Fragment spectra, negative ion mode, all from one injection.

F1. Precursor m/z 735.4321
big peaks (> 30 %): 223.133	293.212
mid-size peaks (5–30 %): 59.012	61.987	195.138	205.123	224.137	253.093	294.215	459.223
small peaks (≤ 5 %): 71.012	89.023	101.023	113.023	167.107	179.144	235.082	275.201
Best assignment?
Best ion formula, uncertain: C40H63O12-. CE 27.5.
Assigned peaks: 459.223 C22H35O10-; 293.212 C18H29O3-; 275.201 C18H27O2-; 253.093 C9H17O8-; 235.082 C9H15O7-; 223.133 C13H19O3-; 205.123 C13H17O2-; 195.138 C12H19O2-; 179.144 C12H19O-

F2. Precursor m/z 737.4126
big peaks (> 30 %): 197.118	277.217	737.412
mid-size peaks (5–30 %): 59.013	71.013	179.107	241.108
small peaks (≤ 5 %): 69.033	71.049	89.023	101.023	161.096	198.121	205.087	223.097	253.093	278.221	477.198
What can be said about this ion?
Ion C39H61O13-, likely [M-H]- of C39H62O13; structure open. CE 27.5.
Assigned peaks: 737.412 precursor; 277.217 C18H29O2-; 253.093 C9H17O8-; 241.108 C12H17O5-; 223.097 C12H15O4-; 205.087 C12H13O3-; 197.118 C11H17O3-; 179.107 C11H15O2-

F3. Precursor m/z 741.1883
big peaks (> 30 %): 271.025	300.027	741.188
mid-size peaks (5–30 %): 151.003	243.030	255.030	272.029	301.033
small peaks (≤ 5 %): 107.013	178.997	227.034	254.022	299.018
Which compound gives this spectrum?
[M-H]- of C32H38O20; a weak lead is CC1OC(OCC2OC(Oc3c(-c4ccc(O)c(O)c4)oc4cc(O)cc(O)c4c3=O)C(OC3OCC(O)(CO)C3O)C(O)C2O)C(O)C(O)C1O or something close to it. CE 27.5.
Assigned peaks: 741.188 precursor; 300.027 C15H8O7-•; 243.030 C13H7O5-
Possible structures for C32H38O20 [M-H]- (probability): CC1OC(OCC2OC(Oc3c(-c4ccc(O)c(O)c4)oc4cc(O)cc(O)c4c3=O)C(OC3OCC(O)(CO)C3O)C(O)C2O)C(O)C(O)C1O: 0.20; Helicianeoide B, CC1OC(Oc2c(-c3ccc(O)c(O)c3)oc3cc(O)cc(O)c3c2=O)C(OC2OC(COC3OCC(O)C(O)C3O)C(O)C(O)C2O)C(O)C1O: 0.05; quercetin 3-(2G-xylosylrutinoside), CC1OC(OCC2OC(Oc3c(-c4ccc(O)c(O)c4)oc4cc(O)cc(O)c4c3=O)C(OC3OCC(O)C(O)C3O)C(O)C2O)C(O)C(O)C1O: 0.05; not listed: 0.70

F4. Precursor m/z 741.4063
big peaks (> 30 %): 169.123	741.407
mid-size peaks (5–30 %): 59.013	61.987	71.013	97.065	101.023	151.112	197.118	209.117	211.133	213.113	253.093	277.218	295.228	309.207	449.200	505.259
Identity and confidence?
Ion C38H61O14-, likely [M-H]- of C38H62O14; structure open. CE 27.5.
Assigned peaks: 741.407 precursor; 309.207 C18H29O4-; 295.228 C18H31O3-; 277.218 C18H29O2-; 253.093 C9H17O8-; 213.113 C11H17O4-; 211.133 C12H19O3-; 197.118 C11H17O3-; 169.123 C10H17O2-; 151.112 C10H15O-

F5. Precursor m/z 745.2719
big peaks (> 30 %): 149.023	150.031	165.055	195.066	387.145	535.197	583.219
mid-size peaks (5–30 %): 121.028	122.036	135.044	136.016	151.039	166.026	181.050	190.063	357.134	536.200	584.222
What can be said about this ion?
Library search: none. Ranked ion formulas (unconfirmed): C38H41N4O12- (97% of fragment height). Mass differences fit C6H10O5 to 583.219. By mass alone: 150.031 C6H4N3O2-, 122.036 C5H4N3O-. CE 27.5.

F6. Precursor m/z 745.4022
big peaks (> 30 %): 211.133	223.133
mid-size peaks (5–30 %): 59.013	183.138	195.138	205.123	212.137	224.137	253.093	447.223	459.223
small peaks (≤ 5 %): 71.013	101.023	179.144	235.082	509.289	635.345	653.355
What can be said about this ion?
Best ion formula, uncertain: C37H61O15-. CE 27.5.
Assigned peaks: 653.355 C34H53O12- (loss of C3H8O3); 459.223 C22H35O10-; 447.223 C21H35O10-; 253.093 C9H17O8-; 223.133 C13H19O3-; 211.133 C12H19O3-; 205.123 C13H17O2-; 195.138 C12H19O2-; 183.138 C11H19O2-

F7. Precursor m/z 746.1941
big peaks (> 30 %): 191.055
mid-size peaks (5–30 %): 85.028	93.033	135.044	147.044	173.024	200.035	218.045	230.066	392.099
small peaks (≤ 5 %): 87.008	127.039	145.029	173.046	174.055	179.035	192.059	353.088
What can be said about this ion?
Best ion formula, uncertain: C34H36NO18-. CE 27.5.
Assigned peaks: 392.099 C18H18NO9-; 353.088 C16H17O9-; 230.066 C9H12NO6-; 218.045 C11H8NO4-; 200.035 C11H6NO3-; 191.055 C7H11O6-; 147.044 C9H7O2-; 135.044 C8H7O2-

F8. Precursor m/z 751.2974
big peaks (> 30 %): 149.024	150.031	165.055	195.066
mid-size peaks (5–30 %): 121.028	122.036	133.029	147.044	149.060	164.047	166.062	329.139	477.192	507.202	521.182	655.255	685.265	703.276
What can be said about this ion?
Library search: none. Ranked ion formulas (unconfirmed): C41H43N4O10- (100% of fragment height). By mass alone: 122.036 C5H4N3O-. CE 27.5.

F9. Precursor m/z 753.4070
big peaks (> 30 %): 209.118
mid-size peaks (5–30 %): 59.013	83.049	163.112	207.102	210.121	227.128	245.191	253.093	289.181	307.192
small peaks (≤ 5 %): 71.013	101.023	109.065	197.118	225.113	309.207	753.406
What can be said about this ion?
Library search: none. Ranked ion formulas (unconfirmed): C40H57N4O10- (96% of fragment height). CE 27.5.

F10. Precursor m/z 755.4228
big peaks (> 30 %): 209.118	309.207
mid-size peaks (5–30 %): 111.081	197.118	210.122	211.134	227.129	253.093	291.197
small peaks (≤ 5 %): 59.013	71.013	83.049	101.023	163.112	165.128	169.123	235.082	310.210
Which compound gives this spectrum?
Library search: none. Ranked ion formulas (unconfirmed): C40H59N4O10- (97% of fragment height). CE 27.5.

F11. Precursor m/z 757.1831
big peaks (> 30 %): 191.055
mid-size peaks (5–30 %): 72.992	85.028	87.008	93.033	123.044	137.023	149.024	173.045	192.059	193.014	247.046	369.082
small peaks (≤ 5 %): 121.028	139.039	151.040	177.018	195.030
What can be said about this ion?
Best ion formula, uncertain: C32H37O21-. CE 27.5.
Assigned peaks: 369.082 C16H17O10-; 247.046 C9H11O8-; 195.030 C9H7O5-; 193.014 C9H5O5-; 191.055 C7H11O6-; 177.018 C9H5O4-; 173.045 C7H9O5-; 151.040 C8H7O3-; 149.024 C8H5O3-

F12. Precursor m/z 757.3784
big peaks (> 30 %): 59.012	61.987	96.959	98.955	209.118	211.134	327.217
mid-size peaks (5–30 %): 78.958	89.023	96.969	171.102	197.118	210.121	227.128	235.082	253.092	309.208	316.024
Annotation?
Best ion formula, uncertain: C35H62ClO15-. CE 27.5.
Assigned peaks: 327.217 C18H31O5-; 309.208 C18H29O4-; 253.092 C9H17O8-; 235.082 C9H15O7-; 227.128 C12H19O4-; 211.134 C12H19O3-; 209.118 C12H17O3-; 197.118 C11H17O3-; 171.102 C9H15O3-

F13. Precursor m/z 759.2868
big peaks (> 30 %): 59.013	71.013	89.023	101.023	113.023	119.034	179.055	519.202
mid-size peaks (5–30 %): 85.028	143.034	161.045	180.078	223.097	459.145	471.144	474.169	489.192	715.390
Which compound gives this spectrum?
Ion C38H47O16-, likely [M-H]- of C38H48O16; structure open. CE 27.5.

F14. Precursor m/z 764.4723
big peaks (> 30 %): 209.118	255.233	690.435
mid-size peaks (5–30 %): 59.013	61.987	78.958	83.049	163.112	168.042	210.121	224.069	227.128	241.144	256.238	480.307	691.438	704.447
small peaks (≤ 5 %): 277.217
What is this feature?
Tentatively the lipid PC 28:2;O2 (C36H68NO10P, [M+CH3COO]-). CE 27.5.
Assigned peaks: 690.435 C35H65NO10P- (loss of C3H6O2); 277.217 C18H29O2-; 255.233 C16H31O2-; 241.144 C13H21O4-; 227.128 C12H19O4-; 224.069 C7H15NO5P-; 209.118 C12H17O3-; 168.042 C4H11NO4P-; 163.112 C11H15O-

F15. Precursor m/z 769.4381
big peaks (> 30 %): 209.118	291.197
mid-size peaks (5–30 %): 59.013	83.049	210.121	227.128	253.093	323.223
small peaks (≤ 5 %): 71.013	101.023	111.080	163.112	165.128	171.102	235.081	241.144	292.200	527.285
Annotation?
Tentatively the lipid MGDG 31:5;O4 (C40H66O14, [M-H]-). CE 27.5.
Assigned peaks: 323.223 C19H31O4-; 291.197 C18H27O3-; 253.093 C9H17O8-; 227.128 C12H19O4-; 209.118 C12H17O3-

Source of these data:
Organism listed for the study: Kadsura longipedunculata
Acquired on: Q Exactive
Data set: Reference metabolome of Kadsura longipedunculata, several tissues, redundant spectra removed
